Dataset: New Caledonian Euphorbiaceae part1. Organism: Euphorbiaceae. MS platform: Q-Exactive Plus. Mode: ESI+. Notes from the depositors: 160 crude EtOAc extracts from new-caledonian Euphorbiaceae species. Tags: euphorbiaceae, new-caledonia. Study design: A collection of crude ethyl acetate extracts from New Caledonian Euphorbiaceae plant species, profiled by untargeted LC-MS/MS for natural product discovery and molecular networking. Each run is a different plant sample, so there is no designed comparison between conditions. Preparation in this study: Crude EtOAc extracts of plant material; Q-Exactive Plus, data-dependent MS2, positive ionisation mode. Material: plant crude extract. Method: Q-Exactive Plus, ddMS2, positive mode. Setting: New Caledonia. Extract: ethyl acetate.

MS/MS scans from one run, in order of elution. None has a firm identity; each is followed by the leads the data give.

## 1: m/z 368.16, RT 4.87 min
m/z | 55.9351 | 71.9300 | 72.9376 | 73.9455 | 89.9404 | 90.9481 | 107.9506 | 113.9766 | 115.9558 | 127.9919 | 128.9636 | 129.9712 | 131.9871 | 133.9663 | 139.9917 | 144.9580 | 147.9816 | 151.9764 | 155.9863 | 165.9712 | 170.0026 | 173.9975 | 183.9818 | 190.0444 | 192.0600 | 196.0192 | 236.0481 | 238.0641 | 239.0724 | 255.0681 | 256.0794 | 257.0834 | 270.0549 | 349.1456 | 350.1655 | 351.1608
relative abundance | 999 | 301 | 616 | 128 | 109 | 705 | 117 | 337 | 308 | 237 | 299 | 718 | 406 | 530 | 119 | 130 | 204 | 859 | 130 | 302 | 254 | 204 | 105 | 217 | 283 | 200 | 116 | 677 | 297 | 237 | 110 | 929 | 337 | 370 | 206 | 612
Reads as iron adduct ion (FeC13H32N2O6+).

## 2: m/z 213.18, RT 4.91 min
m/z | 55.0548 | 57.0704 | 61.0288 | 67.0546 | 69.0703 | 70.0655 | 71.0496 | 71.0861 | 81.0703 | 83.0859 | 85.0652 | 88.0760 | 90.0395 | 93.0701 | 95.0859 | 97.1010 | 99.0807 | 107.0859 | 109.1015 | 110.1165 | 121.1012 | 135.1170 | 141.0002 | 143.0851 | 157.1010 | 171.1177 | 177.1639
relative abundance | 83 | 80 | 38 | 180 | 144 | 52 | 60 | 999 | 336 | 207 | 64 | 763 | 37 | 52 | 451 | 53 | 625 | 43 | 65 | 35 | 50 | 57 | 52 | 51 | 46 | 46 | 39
Formula: undetermined. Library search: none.

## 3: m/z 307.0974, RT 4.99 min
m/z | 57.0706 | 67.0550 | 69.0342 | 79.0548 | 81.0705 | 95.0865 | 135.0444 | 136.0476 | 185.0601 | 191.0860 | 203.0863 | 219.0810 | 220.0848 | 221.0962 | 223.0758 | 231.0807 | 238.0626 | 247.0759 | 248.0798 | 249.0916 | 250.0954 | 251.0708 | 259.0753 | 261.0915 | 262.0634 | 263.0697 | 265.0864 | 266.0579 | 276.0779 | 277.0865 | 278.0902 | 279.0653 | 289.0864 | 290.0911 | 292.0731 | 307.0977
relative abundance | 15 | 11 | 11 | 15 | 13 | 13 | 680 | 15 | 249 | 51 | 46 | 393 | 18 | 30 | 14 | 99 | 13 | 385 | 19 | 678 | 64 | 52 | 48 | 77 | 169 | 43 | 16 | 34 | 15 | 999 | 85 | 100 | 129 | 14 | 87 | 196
Formula: undetermined. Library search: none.

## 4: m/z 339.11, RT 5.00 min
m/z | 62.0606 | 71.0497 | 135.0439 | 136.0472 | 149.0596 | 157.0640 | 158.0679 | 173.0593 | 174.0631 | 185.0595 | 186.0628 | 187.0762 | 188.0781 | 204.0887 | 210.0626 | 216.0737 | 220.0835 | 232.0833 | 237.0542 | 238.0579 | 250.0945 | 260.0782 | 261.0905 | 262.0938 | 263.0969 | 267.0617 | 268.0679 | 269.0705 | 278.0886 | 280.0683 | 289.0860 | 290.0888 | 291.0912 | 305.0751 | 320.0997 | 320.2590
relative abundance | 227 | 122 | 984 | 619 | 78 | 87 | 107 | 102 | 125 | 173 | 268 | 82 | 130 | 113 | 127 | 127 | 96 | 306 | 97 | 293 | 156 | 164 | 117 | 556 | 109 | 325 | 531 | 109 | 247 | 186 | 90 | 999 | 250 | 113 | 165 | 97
By mass alone: 71.0497 C4H7O+, 62.0606 C2H8NO+. Formula: undetermined. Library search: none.

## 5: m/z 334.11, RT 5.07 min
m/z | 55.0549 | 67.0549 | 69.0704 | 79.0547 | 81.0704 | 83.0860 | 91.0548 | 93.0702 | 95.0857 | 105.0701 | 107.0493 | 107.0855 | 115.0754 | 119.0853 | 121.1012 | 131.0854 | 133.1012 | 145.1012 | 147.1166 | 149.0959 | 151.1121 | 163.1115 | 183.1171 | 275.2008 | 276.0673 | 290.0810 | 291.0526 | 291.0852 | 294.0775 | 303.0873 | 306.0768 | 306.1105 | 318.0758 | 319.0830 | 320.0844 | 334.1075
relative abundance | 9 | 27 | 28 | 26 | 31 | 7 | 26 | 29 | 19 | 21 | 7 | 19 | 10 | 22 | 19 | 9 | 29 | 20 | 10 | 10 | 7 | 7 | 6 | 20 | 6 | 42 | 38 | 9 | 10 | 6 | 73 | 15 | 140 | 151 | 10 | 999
By mass alone: 147.1166 C11H15+, 145.1012 C11H13+, 133.1012 C10H13+, 131.0854 C10H11+, 119.0853 C9H11+, 115.0754 C6H11O2+, 107.0855 C8H11+, 105.0701 C8H9+, 95.0857 C7H11+, 93.0702 C7H9+, 91.0548 C7H7+, 81.0704 C6H9+, 79.0547 C6H7+, 69.0704 C5H9+, 67.0549 C5H7+, 55.0549 C4H7+. Formula: undetermined. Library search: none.

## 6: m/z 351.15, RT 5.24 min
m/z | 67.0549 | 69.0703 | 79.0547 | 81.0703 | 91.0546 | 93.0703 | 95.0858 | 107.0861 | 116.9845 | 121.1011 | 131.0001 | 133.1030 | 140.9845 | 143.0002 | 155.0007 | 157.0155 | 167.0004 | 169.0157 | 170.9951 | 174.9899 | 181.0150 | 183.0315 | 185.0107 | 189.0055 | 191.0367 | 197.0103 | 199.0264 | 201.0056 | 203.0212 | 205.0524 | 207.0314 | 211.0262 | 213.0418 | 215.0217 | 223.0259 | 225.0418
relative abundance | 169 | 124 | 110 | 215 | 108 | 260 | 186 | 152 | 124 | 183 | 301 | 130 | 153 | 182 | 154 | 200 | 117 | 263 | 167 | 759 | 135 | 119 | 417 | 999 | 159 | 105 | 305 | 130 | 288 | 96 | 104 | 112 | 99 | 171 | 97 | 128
Reads as nickel adduct ion (NiC15H33O3S+).

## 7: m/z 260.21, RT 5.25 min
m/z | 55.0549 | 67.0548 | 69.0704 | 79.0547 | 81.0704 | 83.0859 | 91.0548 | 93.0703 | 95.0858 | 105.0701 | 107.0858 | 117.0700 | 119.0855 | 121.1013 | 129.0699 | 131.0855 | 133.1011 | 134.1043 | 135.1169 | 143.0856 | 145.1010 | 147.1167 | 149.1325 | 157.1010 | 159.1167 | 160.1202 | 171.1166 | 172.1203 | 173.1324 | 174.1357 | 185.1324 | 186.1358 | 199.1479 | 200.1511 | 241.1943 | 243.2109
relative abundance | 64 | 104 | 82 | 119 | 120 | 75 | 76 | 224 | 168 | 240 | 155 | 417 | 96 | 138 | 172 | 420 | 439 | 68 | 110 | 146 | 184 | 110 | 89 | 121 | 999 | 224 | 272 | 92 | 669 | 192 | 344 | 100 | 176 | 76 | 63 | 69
Best ion formula, uncertain: C18H27O+. The selected precursor is its M+1 isotope peak.

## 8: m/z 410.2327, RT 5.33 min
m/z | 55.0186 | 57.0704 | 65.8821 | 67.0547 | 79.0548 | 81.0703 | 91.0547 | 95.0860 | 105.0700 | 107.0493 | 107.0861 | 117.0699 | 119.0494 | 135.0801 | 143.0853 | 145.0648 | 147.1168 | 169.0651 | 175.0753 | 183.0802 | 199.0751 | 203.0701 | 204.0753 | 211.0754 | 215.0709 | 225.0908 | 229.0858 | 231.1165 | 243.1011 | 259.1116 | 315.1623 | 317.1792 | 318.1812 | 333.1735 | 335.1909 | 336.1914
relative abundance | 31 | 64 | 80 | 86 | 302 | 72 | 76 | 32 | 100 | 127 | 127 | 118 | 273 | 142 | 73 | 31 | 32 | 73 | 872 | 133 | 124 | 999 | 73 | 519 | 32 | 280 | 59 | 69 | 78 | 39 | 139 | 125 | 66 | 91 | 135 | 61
By mass alone: 143.0853 C11H11+, 117.0699 C9H9+, 107.0861 C8H11+, 107.0493 C7H7O+, 105.0700 C8H9+, 91.0547 C7H7+, 81.0703 C6H9+, 79.0548 C6H7+, 67.0547 C5H7+, 57.0704 C4H9+. Formula: undetermined. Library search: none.
